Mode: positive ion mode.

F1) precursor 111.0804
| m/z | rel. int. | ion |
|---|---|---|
| 55.0184 | 4 | C3H3O+ loss of C4H8 |
| 55.0548 | 26 | C4H7+ loss of C3H4O |
| 69.0702 | 5 | C5H9+ loss of C2H2O |
| 78.9972 | 7 |  |
| 83.0493 | 4 | C5H7O+ loss of C2H4 |
| 83.0857 | 10 | C6H11+ loss of CO |
| 87.9936 | 3 |  |
| 91.0543 | 7 |  |
| 93.0700 | 20 | C7H9+ loss of H2O |
| 95.0493 | 3 | C6H7O+ loss of CH4 |
| 97.0077 | 29 |  |
| 101.0253 | 3 |  |
| 106.0041 | 5 |  |
| 111.0806 | 100 | C7H11O+ (precursor) |
Composition C7H11O+; not identified further.

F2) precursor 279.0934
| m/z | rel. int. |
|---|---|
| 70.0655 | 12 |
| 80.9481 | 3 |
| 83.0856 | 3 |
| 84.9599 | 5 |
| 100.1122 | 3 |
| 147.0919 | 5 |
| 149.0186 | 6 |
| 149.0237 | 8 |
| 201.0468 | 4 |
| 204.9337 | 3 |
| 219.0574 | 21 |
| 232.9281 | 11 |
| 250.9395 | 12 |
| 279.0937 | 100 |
Losses from the precursor: C6H6 to 201.0468. Low-mass fragments fit 147.0919 C9H11N2+, 100.1122 C6H14N+, 83.0856 C6H11+, 70.0655 C4H8N+.

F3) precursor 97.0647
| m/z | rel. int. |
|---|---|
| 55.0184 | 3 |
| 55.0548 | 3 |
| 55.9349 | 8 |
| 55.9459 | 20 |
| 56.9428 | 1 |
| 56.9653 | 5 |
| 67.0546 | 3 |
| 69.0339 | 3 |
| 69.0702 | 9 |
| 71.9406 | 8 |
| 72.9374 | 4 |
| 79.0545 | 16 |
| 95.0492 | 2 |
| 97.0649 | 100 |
Composition C6H9O+; not identified further.

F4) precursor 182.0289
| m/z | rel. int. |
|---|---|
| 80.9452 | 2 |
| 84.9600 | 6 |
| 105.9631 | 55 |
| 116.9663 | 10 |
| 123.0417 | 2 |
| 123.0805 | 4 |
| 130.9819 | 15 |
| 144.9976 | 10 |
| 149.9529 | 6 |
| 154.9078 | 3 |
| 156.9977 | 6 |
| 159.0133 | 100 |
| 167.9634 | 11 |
Likely inorganic or metal-containing ion.

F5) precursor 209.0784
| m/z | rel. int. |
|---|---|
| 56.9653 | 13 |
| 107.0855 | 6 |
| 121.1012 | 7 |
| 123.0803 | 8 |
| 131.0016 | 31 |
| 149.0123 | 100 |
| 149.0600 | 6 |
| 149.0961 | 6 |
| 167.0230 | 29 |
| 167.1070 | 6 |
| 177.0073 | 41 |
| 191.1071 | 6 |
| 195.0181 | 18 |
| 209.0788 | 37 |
Tentative composition C9H14NaO4+. The call may need more than this one scan. Some main peaks are unassigned, so the spectrum may be mixed.

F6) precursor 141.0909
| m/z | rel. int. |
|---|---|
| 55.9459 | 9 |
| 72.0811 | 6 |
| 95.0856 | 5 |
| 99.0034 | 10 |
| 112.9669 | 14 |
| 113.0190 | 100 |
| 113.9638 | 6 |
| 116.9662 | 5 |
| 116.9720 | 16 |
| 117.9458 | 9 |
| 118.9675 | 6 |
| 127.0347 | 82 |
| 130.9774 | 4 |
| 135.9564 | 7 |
Tentative composition C8H13O2+. Some main peaks are unassigned, so the spectrum may be mixed.

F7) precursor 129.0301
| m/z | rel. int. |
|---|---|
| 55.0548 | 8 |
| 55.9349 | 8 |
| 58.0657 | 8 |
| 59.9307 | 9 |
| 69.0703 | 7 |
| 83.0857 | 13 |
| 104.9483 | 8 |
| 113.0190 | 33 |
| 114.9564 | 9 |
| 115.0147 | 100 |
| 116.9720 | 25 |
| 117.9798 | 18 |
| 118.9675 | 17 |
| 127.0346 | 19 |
No annotation.

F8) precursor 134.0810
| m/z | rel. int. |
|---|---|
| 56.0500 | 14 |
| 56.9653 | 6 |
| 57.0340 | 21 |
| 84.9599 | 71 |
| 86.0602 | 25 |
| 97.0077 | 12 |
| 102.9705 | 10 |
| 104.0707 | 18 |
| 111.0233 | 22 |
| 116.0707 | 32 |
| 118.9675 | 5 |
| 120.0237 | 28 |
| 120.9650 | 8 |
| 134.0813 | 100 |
Likely formula C5H11NO3 ([M+H]+, ion C5H12NO3+).

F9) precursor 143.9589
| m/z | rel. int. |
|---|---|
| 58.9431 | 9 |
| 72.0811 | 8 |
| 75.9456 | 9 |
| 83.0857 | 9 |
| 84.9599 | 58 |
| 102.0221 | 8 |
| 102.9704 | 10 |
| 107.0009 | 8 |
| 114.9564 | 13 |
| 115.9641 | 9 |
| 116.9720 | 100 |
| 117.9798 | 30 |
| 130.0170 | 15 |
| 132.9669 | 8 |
Likely inorganic or metal-containing ion.

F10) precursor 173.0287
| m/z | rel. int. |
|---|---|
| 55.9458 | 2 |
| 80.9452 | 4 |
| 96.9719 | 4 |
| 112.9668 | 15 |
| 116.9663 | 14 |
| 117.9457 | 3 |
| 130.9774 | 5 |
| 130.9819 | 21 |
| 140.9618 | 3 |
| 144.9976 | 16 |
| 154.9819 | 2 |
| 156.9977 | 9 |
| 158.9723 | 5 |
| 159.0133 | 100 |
Likely inorganic or metal-containing ion.

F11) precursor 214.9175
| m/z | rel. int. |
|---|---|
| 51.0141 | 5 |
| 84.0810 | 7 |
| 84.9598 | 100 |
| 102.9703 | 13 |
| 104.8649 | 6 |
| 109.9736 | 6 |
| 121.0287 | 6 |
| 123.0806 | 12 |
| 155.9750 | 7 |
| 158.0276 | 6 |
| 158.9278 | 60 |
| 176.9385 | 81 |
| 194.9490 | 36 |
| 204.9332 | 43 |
Likely inorganic or metal-containing ion.

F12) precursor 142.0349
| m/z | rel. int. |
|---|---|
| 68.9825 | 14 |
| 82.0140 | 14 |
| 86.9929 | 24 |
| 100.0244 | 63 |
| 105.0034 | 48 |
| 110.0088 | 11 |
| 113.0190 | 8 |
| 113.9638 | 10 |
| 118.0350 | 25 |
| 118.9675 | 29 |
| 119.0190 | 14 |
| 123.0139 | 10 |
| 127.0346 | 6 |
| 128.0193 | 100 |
Losses from the precursor: CH4O to 110.0088, C2H2O to 100.0244, C2H4O2 to 82.0140.

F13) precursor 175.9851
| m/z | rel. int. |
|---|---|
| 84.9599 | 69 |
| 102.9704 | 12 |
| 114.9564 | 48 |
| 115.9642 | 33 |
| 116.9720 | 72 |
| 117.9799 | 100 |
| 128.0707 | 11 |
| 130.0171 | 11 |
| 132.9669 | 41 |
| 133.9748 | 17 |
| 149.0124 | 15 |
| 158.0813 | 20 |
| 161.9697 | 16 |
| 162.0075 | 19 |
Likely inorganic or metal-containing ion.

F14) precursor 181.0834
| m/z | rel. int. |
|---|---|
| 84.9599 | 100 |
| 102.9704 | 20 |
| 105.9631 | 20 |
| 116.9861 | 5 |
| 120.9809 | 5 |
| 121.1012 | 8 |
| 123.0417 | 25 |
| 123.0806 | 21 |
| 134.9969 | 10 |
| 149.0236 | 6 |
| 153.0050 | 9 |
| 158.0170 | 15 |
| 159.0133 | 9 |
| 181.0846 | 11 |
Tentative composition C8H14NaO3+. The call may need more than this one scan. Some main peaks are unassigned, so the spectrum may be mixed.

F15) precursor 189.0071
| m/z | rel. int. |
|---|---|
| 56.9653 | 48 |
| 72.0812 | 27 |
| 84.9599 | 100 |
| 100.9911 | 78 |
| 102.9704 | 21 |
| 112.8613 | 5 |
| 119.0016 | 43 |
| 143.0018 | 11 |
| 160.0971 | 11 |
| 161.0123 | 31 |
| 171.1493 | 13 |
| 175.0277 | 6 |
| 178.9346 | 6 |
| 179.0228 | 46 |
Reads as calcium adduct ion (CaC5H9O5+).

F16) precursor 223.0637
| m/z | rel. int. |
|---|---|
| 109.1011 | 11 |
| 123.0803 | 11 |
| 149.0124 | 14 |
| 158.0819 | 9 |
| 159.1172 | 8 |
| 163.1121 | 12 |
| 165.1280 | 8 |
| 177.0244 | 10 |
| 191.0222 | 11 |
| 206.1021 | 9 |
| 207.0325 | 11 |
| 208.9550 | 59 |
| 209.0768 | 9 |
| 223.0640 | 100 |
No annotation.

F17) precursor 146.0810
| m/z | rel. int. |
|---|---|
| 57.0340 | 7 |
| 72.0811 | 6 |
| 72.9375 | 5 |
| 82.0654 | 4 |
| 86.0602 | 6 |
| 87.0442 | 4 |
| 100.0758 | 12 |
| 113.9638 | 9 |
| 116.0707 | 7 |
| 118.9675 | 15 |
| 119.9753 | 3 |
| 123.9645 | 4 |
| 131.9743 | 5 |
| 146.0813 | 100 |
Likely formula C6H11NO3 ([M+H]+, ion C6H12NO3+).

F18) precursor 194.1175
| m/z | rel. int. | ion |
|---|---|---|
| 58.0656 | 16 | C3H8N+ loss of C8H8O2 |
| 84.9599 | 8 |  |
| 107.0491 | 2 | C7H7O+ loss of C4H9NO |
| 121.8751 | 1 |  |
| 133.0589 | 1 |  |
| 135.0442 | 49 | C8H7O2+ loss of C3H9N |
| 141.9707 | 3 |  |
| 142.9784 | 3 |  |
| 149.0125 | 2 |  |
| 150.9902 | 1 |  |
| 166.9850 | 6 |  |
| 167.0231 | 1 |  |
| 170.9732 | 6 |  |
| 194.1178 | 100 | C11H16NO2+ (precursor) |
Tentative composition C11H16NO2+. The call may need more than this one scan.

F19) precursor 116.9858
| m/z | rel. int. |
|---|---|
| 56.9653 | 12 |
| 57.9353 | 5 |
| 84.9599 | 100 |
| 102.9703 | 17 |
Likely inorganic or metal-containing ion.

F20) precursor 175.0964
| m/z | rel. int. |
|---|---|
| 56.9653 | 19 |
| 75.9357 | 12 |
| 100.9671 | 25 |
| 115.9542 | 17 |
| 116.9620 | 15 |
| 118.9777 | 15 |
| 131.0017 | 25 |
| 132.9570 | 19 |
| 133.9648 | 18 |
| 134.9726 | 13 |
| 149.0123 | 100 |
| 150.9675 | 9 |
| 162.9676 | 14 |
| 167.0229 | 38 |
Likely formula C8H14O4 ([M+H]+, ion C8H15O4+). Some main peaks are unassigned, so the spectrum may be mixed.

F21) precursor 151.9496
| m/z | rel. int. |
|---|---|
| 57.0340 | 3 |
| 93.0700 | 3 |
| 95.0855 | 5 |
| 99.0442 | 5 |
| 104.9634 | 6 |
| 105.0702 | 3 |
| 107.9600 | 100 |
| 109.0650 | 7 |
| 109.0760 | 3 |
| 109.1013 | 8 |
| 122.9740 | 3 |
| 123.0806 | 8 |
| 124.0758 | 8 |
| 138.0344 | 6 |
Losses from the precursor: CO2 to 107.9600.

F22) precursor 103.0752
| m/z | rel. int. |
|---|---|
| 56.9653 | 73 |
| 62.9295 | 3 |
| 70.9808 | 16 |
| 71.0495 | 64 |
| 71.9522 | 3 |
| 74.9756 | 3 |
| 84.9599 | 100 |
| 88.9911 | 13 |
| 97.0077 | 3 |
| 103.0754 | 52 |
Likely formula C5H10O2 ([M+H]+, ion C5H11O2+). Some main peaks are unassigned, so the spectrum may be mixed.

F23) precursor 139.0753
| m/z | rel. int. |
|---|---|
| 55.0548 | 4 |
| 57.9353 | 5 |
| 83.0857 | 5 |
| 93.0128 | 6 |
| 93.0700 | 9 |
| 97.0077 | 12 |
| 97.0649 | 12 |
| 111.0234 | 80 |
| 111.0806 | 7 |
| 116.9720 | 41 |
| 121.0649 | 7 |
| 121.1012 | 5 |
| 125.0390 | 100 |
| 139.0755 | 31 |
Tentative composition C8H11O2+. Some main peaks are unassigned, so the spectrum may be mixed.

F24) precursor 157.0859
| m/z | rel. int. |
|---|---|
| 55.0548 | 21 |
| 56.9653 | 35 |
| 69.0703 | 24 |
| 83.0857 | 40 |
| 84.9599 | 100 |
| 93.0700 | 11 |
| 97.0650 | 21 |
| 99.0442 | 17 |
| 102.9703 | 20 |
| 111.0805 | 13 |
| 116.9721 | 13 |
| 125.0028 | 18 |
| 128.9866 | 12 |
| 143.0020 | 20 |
Composition C8H13O3+; not identified further. Some main peaks are unassigned, so the spectrum may be mixed.

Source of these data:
Acquired on: Q Exactive
Preparation in this study: Chemical standards in a well plate, analysed on a Q Exactive in positive mode.
Run details: method: Q Exactive, positive mode; run type: standard
Title: MSMS-Chooser - GNPS00001
